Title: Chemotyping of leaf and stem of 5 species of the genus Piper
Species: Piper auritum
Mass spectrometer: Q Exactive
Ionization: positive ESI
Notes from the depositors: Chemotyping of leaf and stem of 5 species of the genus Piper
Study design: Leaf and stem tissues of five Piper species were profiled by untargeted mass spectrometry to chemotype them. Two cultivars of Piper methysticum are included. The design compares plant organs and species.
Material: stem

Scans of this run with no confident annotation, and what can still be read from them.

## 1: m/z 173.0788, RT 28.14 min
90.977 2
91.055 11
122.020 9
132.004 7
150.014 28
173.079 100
Best ion formula, uncertain: C6H14NaO4+. Another ion of the same compound would help confirm this.

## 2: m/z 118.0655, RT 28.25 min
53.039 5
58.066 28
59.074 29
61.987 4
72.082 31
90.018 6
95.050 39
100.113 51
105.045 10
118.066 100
Ion formula C8H8N+; adduct and structure open.

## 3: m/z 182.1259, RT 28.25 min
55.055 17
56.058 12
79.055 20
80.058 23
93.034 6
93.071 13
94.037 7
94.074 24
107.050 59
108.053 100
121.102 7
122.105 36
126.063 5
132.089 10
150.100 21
Ion formula C11H17O2+; adduct and structure open. The selected precursor is its M+1 isotope peak.

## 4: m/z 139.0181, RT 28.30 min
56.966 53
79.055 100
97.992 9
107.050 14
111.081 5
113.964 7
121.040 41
Reads as calcium adduct ion (CaC4H7N2O+). This scan alone may not settle the call.

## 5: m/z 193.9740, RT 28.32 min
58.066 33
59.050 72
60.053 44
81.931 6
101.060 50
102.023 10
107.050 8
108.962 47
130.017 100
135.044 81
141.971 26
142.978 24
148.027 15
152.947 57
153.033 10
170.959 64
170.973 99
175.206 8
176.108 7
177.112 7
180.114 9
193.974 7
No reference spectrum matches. Formula: undetermined.

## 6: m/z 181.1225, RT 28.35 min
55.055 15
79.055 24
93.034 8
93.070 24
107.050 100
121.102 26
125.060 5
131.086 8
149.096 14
C11H17O2+; most likely C11H16O2 as [M+H]+. No structure assigned.
Assigned peaks: m/z 55.055 C4H7+ | m/z 79.055 C6H7+ | m/z 93.034 C6H5O+ loss of C5H12O | m/z 93.070 C7H9+ loss of C4H8O2 | m/z 107.050 C7H7O+ loss of C4H10O | m/z 121.102 C9H13+ loss of C2H4O2 | m/z 125.060 C7H9O2+ loss of C4H8 | m/z 131.086 C10H11+ loss of CH6O2 | m/z 149.096 C10H13O+ loss of CH4O

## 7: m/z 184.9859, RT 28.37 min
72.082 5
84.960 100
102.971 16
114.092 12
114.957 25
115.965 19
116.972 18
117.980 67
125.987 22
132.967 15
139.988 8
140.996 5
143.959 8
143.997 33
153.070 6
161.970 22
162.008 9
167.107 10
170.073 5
Reads as inorganic or metal-containing ion.

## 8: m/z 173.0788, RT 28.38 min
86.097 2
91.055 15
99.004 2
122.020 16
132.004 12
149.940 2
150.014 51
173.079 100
Ion formula C6H14NaO4+; adduct and structure open. Another ion of the same compound would help confirm this.
